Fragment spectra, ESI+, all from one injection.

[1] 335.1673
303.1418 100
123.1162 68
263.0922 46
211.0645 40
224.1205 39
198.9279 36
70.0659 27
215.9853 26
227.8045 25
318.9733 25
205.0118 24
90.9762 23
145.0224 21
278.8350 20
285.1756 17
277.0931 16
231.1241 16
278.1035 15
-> Neutral losses: CH4O to 303.1418. By mass alone: 123.1162 C9H15+, 70.0659 C4H8N+. Possible markers: 70.0659 (proline immonium). Eluted at 563 s.

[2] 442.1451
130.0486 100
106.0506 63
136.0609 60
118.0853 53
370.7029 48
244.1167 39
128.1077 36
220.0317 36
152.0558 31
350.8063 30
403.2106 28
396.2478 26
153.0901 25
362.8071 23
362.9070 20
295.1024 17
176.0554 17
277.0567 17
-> By mass alone: 128.1077 C7H14NO+, 118.0853 C5H12NO2+, 106.0506 C3H8NO3+. Eluted at 563 s.

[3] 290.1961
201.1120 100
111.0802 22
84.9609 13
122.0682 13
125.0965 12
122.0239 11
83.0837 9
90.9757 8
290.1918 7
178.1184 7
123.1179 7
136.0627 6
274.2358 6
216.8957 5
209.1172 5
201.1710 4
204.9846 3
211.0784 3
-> Tentative formulas, best first: C14H28NO5+ 0.51. If C14H28NO5+: main product ions: 209.1172 C12H17O3+, 201.1120 C10H17O4+, 125.0965 C8H13O+, 122.0239 C6H4NO2+, 111.0802 C7H11O+. Eluted at 570 s.

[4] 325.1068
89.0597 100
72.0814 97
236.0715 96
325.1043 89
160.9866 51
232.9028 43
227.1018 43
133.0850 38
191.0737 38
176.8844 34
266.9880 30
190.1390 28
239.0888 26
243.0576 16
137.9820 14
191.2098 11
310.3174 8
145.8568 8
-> By mass alone: 89.0597 C4H9O2+, 72.0814 C4H10N+. Possible markers: 89.0597 (polyethylene glycol unit). Eluted at 590 s.

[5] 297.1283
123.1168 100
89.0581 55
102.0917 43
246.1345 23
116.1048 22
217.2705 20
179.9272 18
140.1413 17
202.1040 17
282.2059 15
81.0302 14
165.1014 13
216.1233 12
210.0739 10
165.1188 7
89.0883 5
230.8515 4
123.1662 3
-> By mass alone: 123.1168 C9H15+, 102.0917 C5H12NO+. Eluted at 595 s.

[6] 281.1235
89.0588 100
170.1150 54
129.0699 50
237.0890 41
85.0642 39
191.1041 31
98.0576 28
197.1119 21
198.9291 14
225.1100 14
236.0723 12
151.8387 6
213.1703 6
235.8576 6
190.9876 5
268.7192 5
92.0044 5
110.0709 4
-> By mass alone: 89.0588 C4H9O2+. Possible markers: 89.0588 (polyethylene glycol unit). Eluted at 601 s.

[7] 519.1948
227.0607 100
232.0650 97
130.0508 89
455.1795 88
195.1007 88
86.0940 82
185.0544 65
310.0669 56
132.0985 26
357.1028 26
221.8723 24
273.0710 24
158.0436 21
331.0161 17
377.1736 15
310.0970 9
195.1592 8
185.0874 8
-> Tentative formulas, best first: C23H32N2NaO10+ 0.11. Neutral losses: CH2O2 + H2O to 455.1795. Eluted at 601 s.

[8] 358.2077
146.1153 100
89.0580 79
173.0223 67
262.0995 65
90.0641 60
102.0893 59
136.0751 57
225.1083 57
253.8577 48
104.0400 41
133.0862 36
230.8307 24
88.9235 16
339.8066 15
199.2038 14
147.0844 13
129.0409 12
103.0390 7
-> By mass alone: 133.0862 C6H13O3+, 103.0390 C4H7O3+. Possible markers: 133.0862 (polyethylene glycol unit). Eluted at 603 s.

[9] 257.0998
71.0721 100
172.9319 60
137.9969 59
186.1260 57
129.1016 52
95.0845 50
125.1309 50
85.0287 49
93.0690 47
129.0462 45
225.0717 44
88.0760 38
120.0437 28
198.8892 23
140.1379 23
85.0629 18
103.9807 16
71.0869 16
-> By mass alone: 93.0690 C7H9+, 88.0760 C4H10NO+, 85.0287 C4H5O2+. Eluted at 609 s.

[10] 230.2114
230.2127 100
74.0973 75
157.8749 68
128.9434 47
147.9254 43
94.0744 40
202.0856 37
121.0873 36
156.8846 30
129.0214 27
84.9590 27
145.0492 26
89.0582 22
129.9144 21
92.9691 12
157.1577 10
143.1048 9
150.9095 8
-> Tentative composition C13H28NO2+. Some main peaks are unassigned, so the spectrum may be mixed. Eluted at 612 s.

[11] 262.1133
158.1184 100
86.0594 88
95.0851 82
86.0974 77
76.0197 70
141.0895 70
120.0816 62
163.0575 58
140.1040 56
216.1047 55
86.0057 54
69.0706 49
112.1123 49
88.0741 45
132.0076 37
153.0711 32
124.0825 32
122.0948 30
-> By mass alone: 120.0816 C8H10N+, 69.0706 C5H9+. Possible markers: 120.0816 (phenylalanine immonium). Eluted at 617 s.

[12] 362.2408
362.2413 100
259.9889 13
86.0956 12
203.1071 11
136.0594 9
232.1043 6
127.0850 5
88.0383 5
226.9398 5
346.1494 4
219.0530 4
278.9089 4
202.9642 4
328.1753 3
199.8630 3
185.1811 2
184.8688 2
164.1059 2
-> By mass alone: 88.0383 C3H6NO2+, 86.0956 C5H12N+. Possible markers: 86.0956 (leucine or isoleucine immonium). Eluted at 620 s.

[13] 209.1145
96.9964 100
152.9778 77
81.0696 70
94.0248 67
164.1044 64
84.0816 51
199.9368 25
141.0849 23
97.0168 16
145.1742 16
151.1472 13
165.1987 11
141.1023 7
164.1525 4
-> By mass alone: 141.1023 C7H13N2O+, 81.0696 C6H9+. Eluted at 622 s.

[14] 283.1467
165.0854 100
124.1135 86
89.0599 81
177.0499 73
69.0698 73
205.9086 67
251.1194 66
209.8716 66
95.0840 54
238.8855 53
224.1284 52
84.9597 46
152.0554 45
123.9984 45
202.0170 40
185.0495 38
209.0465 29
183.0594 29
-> By mass alone: 89.0599 C4H9O2+, 69.0698 C5H9+. Possible markers: 89.0599 (polyethylene glycol unit). Eluted at 641 s.

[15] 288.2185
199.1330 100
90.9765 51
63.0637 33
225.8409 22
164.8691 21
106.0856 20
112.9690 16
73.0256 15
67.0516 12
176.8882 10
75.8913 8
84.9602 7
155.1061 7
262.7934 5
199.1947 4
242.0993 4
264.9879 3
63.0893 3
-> Tentative composition C15H30NO4+. This scan alone may not settle the call. Some main peaks are unassigned, so the spectrum may be mixed. Eluted at 650 s.

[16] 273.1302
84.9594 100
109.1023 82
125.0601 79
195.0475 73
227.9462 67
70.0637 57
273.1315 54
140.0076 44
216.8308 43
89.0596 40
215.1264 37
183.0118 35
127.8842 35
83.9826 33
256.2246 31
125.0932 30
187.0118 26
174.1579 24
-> By mass alone: 89.0596 C4H9O2+. Possible markers: 89.0596 (polyethylene glycol unit). Eluted at 674 s.

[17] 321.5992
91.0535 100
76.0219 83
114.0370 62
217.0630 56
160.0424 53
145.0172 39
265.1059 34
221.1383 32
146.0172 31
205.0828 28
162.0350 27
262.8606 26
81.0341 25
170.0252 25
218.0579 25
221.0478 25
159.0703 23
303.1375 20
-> By mass alone: 91.0535 C7H7+, 81.0341 C5H5O+. Possible markers: 91.0535 (benzyl or tropylium). Eluted at 723 s.

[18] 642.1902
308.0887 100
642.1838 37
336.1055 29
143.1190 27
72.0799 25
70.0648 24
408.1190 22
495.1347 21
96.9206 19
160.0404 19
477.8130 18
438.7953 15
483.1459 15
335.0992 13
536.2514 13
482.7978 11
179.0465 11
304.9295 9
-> By mass alone: 72.0799 C4H10N+, 70.0648 C4H8N+. Possible markers: 70.0648 (proline immonium). Eluted at 723 s.

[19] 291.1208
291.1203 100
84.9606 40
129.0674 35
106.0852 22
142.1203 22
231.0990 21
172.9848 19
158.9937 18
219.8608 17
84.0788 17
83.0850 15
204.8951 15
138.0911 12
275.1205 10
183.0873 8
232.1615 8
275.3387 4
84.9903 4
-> Neutral losses: C2H4O2 to 231.0990, C6H10O5 to 129.0674. By mass alone: 106.0852 C4H12NO2+, 83.0850 C6H11+. Eluted at 733 s.

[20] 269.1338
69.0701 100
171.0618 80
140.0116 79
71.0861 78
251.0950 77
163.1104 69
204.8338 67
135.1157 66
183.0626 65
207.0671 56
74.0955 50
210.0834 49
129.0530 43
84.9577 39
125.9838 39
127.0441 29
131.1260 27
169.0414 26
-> By mass alone: 74.0955 C4H12N+, 71.0861 C5H11+, 69.0701 C5H9+. Eluted at 750 s.

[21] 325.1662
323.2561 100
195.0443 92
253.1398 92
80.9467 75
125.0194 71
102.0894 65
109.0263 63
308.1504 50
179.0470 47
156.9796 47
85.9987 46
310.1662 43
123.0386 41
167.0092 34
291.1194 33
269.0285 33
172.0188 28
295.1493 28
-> Unassigned. Eluted at 753 s.

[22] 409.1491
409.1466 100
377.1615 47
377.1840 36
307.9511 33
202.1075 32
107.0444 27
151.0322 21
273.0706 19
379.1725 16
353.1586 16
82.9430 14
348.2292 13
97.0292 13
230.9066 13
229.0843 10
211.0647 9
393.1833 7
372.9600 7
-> Neutral losses: C6H12O6 to 229.0843. By mass alone: 97.0292 C5H5O2+. Eluted at 764 s.

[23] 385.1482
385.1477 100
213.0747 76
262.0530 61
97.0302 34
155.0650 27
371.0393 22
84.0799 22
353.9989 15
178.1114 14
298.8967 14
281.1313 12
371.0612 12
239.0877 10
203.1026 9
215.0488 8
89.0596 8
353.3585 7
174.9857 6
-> By mass alone: 89.0596 C4H9O2+, 84.0799 C5H10N+. Possible markers: 84.0799 (lysine or pipecolate immonium). Eluted at 772 s.

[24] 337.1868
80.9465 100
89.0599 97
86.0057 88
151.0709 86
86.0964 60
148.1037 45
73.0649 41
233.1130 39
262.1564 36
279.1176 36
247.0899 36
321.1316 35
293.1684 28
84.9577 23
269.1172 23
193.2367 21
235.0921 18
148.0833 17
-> By mass alone: 89.0599 C4H9O2+, 86.0964 C5H12N+, 73.0649 C4H9O+. Possible markers: 89.0599 (polyethylene glycol unit), 86.0964 (leucine or isoleucine immonium). Eluted at 791 s.

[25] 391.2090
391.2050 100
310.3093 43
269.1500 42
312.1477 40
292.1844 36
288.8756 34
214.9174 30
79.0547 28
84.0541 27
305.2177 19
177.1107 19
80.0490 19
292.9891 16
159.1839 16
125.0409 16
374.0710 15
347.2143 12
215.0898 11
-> By mass alone: 80.0490 C5H6N+, 79.0547 C6H7+. Eluted at 797 s.

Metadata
Source: Homo sapiens
Mass spectrometer: 6540 Q-TOF LC/MS
Time: 16 h
Treatment: anti-CD3/CD28 antibodies
Material: MAIT cells (CD161+ TCR Va7.2+), intracellular extract
Dataset: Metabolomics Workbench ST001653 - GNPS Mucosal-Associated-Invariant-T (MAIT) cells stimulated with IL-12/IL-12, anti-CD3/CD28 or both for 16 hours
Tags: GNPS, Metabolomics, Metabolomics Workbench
